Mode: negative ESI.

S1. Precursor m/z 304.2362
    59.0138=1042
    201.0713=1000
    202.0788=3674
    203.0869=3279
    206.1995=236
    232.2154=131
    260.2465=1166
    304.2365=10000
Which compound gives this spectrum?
Best ion formula, uncertain: C20H31O2-. What was isolated is the M+1 isotope of that ion. Observed at 29 s. CE 40.

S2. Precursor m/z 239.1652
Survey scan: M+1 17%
    59.0139=10000 = C2H3O2-
    201.0719=461
    202.0788=1924
    203.0872=1798
    223.0283=823
    239.1658=1401 = precursor
Which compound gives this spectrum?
Likely formula C14H24O3 ([M-H]-, ion C14H23O3-). Estimated probability 0.84. Observed at 29 s. CE 40.

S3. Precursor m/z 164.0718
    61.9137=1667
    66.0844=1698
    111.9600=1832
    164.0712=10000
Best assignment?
Best ion formula, uncertain: C9H10NO2-. Observed at 30 s. CE 10.

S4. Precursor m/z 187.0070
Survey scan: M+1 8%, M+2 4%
    79.9574=2734
    80.9652=468 = HO3S-
    107.0503=10000 = C7H7O- (*Oc1ccc(C)cc1)
    187.0071=5415 = precursor
What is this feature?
[M-H]- of C7H8O4S, probably p-Cresol sulfate, Cc1ccc(OS(=O)(=O)O)cc1. Likely class: Organic sulfuric acids and derivatives. Estimated probability 0.74. Observed at 30 s. CE 40.
Structure candidates for C7H8O4S [M-H]-, most likely first: p-Cresol sulfate, Cc1ccc(OS(=O)(=O)O)cc1, p=0.74; o-cresol sulfate, Cc1ccccc1OS(=O)(=O)O, p=0.05; none of these, p=0.21

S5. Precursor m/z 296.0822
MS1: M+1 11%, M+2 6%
    92.0254=440 = C4H2N3-
    107.0364=961 = C4H3N4-
    134.0473=10000 = C5H4N5-
    201.0715=865
    202.0788=3066
    203.0866=2739
    296.0812=466 = precursor
Which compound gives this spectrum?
[M-H]- of C11H15N5O3S; probably 5'-methylthioadenosine, CSCC1OC(n2cnc3c(N)ncnc32)C(O)C1O or a near isomer. Estimated probability 0.79. Observed at 33 s. CE 50.
Structure candidates for C11H15N5O3S [M-H]-, most likely first: 5'-methylthioadenosine, CSCC1OC(n2cnc3c(N)ncnc32)C(O)C1O, p=0.38; none of these, p=0.62

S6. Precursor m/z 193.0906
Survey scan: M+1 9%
    55.9651=405
    78.9593=674
    79.9574=10000
    80.9653=1403 = HO3S-
    103.9484=463
    104.9413=423
    159.0306=470
    193.0895=7251 = precursor
Best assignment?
Likely formula C8H18O3S ([M-H]-, ion C8H17O3S-). Likely class: Organic sulfonic acids and derivatives. A better scan would help confirm this. Estimated probability 0.87. Observed at 33 s. CE 50.
Structure candidates for C8H18O3S [M-H]-, most likely first: octane-1-sulfonic acid, CCCCCCCCS(=O)(=O)O, p=0.43; none of these, p=0.57

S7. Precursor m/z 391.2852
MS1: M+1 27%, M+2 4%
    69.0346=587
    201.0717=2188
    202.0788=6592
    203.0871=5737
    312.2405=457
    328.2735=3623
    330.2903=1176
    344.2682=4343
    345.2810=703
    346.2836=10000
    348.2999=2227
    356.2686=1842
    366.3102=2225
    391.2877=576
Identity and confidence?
Ion formula C24H39O4-; adduct and structure open. A better scan would help confirm this. Much of the strong signal is not assigned to this ion. Observed at 33 s. CE 40.

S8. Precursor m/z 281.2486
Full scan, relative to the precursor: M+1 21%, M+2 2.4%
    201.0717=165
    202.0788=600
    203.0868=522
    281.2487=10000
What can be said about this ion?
Ion formula C18H33O2-; adduct and structure open. Observed at 33 s. CE 40.

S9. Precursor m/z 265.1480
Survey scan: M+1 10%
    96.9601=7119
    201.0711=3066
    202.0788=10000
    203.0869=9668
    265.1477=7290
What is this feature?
Ion formula C12H25O4S-; adduct and structure open. Much of the strong signal is not assigned to this ion. Observed at 35 s. CE 40.

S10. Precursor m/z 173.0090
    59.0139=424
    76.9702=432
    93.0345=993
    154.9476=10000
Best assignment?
Best ion formula, uncertain: C6H5O6-. The call may need more than this one scan. Much of the strong signal is not assigned to this ion. The spectrum may be mixed. Observed at 41 s. CE 40.

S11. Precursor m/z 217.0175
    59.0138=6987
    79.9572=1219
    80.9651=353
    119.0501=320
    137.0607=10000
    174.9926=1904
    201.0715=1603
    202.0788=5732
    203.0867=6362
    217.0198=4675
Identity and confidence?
Precursor loses SO3 to 137.0607. Low-mass fragments fit 59.0138 C2H3O2-. The spectrum may be mixed. Observed at 50 s. CE 40.

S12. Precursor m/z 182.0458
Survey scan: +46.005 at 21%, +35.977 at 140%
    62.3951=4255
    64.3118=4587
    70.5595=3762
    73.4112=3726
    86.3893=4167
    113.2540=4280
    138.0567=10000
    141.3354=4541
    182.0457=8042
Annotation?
Ion formula C8H8NO4-; adduct and structure open. A better scan would help confirm this. Much of the strong signal is not assigned to this ion. Observed at 51 s. CE 20.

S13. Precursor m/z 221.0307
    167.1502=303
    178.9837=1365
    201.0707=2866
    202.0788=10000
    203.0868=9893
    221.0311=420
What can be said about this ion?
Best ion formula, uncertain: C7H9O8-. This ion alone may not settle the call. Much of the strong signal is not assigned to this ion. The spectrum may be mixed. Observed at 51 s. CE 50.

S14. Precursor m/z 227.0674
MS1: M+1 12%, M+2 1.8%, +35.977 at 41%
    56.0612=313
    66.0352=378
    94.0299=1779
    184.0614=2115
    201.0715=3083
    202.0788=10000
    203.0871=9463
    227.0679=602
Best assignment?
Best ion formula, uncertain: C9H11N2O5-. The call may need more than this one scan. Much of the strong signal is not assigned to this ion. Observed at 51 s. CE 40.

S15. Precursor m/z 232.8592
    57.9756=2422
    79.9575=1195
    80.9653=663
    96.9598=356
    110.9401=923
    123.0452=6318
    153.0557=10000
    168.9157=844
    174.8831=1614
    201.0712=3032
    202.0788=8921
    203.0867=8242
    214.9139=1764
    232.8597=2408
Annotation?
No confident match or formula. The spectrum may be mixed. Observed at 52 s. CE 40.

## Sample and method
Acquired on: Thermo Orbitrap Exploris 120
Run type: pooled QC
Sample metadata: chromatography: HILIC; Premier ZHILIC column (2.1 × 100 mm, 1.7 μm); material: Colon
Title: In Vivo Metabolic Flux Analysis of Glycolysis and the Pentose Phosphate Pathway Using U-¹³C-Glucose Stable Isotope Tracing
